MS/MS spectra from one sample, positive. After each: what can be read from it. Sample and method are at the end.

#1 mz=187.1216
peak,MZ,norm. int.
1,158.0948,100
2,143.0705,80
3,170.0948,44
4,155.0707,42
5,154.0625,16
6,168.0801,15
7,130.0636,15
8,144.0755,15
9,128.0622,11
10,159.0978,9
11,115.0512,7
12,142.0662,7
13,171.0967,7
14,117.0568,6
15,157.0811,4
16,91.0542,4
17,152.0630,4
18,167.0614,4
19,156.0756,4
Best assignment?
[M+H]+ of C12H14N2; best candidate, uncertain: Tetrahydroharman, CC1NCCc2c1[nH]c1ccccc21. Estimated probability 0.63. Observed at 186 s.
Possible structures for C12H14N2 [M+H]+ (probability): 63% Tetrahydroharman, CC1NCCc2c1[nH]c1ccccc21; 6% 1-methyl-2,3,4,5-tetrahydro-1H-pyrido[4,3-b]indole, CC1NCCc2[nH]c3ccccc3c21; 31% none of these
Peaks: 170.0948 = C12H12N+ (NH3 lost); 158.0948 = C11H12N+ (CH3N lost); 130.0636 = C9H8N+ (C3H7N lost); 91.0542 = C7H7+ (C5H8N2 lost)

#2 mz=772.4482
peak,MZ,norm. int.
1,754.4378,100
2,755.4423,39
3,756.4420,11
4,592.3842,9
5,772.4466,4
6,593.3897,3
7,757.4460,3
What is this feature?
C39H66NO14+; most likely C39H65NO14 as [M+H]+. No structure assigned. Observed at 218 s.

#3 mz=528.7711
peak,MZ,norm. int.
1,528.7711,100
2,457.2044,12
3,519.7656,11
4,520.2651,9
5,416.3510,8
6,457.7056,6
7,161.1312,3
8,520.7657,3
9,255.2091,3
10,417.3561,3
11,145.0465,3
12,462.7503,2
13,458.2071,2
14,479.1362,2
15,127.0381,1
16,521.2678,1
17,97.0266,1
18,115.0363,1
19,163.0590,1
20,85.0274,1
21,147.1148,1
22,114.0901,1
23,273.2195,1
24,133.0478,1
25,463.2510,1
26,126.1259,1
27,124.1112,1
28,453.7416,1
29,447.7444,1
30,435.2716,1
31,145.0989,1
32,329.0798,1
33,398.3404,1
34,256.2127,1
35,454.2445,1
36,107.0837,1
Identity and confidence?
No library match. Formula: undetermined. Small ions: 161.1312 C12H17+, 126.1259 C8H16N+, 124.1112 C8H14N+. Observed at 275 s.

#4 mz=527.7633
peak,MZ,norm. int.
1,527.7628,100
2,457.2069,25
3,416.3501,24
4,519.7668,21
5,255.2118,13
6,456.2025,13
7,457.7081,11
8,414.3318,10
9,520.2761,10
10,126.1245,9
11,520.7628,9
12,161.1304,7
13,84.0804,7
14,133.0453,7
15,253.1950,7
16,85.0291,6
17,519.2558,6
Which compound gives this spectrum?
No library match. Formula: undetermined. Small ions: 85.0291 C4H5O2+, 84.0804 C5H10N+. Observed at 272 s.

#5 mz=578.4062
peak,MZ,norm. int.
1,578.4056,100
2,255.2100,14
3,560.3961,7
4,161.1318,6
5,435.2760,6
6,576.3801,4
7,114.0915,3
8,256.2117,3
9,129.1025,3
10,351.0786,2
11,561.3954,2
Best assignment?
[M+H]+ of C33H55NO7; a weak lead is CC1CCC2(NC1)OC1CC3C4CCC5CC(OC6OC(CO)C(O)C(O)C6O)CCC5(C)C4CCC3(C)C1C2C or something close to it. Observed at 257 s.

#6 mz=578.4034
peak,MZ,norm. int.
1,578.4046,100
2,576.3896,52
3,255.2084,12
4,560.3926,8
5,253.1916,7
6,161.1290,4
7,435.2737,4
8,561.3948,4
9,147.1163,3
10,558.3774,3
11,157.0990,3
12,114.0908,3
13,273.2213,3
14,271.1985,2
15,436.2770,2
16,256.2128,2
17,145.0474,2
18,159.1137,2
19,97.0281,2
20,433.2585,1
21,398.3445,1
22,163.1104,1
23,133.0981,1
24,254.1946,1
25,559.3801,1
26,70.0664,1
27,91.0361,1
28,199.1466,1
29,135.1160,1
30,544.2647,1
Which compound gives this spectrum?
C33H56NO7+; most likely C33H55NO7 as [M+H]+. No structure assigned. Observed at 271 s.

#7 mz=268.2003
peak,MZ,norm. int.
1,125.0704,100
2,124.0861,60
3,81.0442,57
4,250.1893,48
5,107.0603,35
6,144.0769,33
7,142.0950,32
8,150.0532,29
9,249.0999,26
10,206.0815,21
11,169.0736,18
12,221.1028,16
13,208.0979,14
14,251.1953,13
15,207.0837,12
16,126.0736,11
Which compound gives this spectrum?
[M+H]+ of C14H25N3O2; best candidate, uncertain: CCCCCCCC(=O)NC(CO)Cc1cnc[nH]1. Estimated probability 0.60. Observed at 233 s.
Possible structures for C14H25N3O2 [M+H]+ (probability): 60% CCCCCCCC(=O)NC(CO)Cc1cnc[nH]1; 40% none of these
Peaks: 250.1893 = C14H24N3O+ (H2O lost); 144.0769 = C5H10N3O2+; 142.0950 = C6H12N3O+; 125.0704 = C6H9N2O+; 124.0861 = C6H10N3+; 107.0603 = C6H7N2+; 81.0442 = C4H5N2+

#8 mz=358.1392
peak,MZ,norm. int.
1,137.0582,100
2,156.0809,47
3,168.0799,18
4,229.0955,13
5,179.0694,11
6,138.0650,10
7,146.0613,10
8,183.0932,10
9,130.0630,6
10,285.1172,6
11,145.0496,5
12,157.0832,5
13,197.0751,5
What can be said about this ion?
Best ion formula, uncertain: C18H20N3O5+. Estimated probability 0.59. Observed at 165 s.
Peaks: 229.0955 = C13H13N2O2+; 179.0694 = C10H11O3+; 168.0799 = C12H10N+; 156.0809 = C11H10N+; 145.0496 = C6H9O4+; 138.0650 = C6H8N3O+; 137.0582 = C8H9O2+; 130.0630 = C9H8N+

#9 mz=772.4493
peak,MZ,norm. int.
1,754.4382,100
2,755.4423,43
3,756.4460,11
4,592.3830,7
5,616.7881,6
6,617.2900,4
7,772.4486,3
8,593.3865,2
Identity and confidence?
Best ion formula, uncertain: C39H66NO14+. A better scan would help confirm this. Observed at 216 s.

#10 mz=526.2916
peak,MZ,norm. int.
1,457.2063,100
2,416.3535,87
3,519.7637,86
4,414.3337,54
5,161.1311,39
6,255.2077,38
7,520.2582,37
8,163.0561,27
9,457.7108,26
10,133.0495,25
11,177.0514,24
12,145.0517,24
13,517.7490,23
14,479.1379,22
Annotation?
Composition C29H40N3O6+; not identified further. A better scan would help confirm this. Some main peaks are unassigned, so the spectrum may be mixed. Observed at 257 s.

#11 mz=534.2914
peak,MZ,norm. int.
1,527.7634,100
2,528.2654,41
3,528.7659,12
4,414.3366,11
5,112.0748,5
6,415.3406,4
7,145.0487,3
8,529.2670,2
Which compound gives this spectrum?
Best ion formula, uncertain: C25H44NO11+. Some main peaks are unassigned, so the spectrum may be mixed. Observed at 244 s.

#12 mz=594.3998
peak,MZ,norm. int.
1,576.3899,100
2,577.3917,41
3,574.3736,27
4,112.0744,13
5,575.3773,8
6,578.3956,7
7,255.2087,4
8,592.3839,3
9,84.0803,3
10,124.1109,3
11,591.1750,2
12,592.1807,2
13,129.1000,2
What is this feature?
Best ion formula, uncertain: C33H56NO8+. Observed at 241 s.

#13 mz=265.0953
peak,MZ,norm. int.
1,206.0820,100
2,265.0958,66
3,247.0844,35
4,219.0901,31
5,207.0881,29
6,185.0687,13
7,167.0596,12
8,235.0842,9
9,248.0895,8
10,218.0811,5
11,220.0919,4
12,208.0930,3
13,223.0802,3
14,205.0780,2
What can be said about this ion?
Likely Perlolyrine, OCc1ccc(-c2nccc3c2[nH]c2ccccc23)o1 (C16H12N2O2, [M+H]+). Estimated probability 0.74. Observed at 238 s.
Possible structures for C16H12N2O2 [M+H]+ (probability): 74% Perlolyrine, OCc1ccc(-c2nccc3c2[nH]c2ccccc23)o1; 26% none of these
Peaks: 265.0958 = precursor; 247.0844 = C16H11N2O+ (H2O lost); 235.0842 = C15H11N2O+ (CH2O lost); 219.0901 = C15H11N2+ (CH2O2 lost); 185.0687 = C11H9N2O+ (C5H4O lost); 167.0596 = C11H7N2+ (piece *c1nccc2c1[nH]c1ccccc12)

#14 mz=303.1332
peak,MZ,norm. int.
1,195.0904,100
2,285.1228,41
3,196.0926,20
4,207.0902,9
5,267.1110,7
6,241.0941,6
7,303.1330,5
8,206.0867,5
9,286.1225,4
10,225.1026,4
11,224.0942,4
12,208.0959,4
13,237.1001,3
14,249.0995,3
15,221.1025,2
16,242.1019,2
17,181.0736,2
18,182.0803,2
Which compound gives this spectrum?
[M+H]+ of C16H18N2O4; best candidate, uncertain: Aspergillspin B, OCC(O)C(O)CC(O)c1nccc2c1[nH]c1ccccc12. Class: Harmala alkaloids. Estimated probability 0.63. Observed at 157 s.
Possible structures for C16H18N2O4 [M+H]+ (probability): 63% Aspergillspin B, OCC(O)C(O)CC(O)c1nccc2c1[nH]c1ccccc12; 37% none of these
Peaks: 303.1330 = precursor; 285.1228 = C16H17N2O3+ (H2O lost); 267.1110 = C16H15N2O2+ (2 H2O lost); 241.0941 = C14H13N2O2+ (C2H6O2 lost); 207.0902 = C14H11N2+ (C2H8O4 lost); 195.0904 = C13H11N2+

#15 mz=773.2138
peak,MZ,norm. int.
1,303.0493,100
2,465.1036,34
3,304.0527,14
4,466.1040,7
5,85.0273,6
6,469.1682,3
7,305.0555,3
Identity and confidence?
[M+H]+ of C33H40O21; a weak lead is CC1OC(OCC2OC(Oc3cc(O)c4c(=O)c(OC5OC(CO)C(O)C(O)C5O)c(-c5ccc(O)c(O)c5)oc4c3)C(O)C(O)C2O)C(O)C(O)C1O or something close to it. Class: Flavonoids. Estimated probability 0.53. Observed at 192 s.
Peaks: 465.1036 = C14H25O17+; 303.0493 = C15H11O7+; 85.0273 = C4H5O2+

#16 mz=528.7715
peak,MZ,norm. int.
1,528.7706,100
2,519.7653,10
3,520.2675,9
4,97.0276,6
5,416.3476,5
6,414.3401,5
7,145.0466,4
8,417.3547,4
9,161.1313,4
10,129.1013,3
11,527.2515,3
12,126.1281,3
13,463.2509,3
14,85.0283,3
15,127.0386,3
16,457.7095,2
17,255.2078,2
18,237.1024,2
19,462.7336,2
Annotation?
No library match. Formula: undetermined. Small ions: 161.1313 C12H17+, 126.1281 C8H16N+, 85.0283 C4H5O2+. Observed at 247 s.

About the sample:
Source given for the study: food metagenome
MS platform: maXis
Method: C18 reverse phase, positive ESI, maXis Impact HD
Extract: ethanol-water
Material: food
Study: GFOP - Food - Plate1-26;28
MassIVE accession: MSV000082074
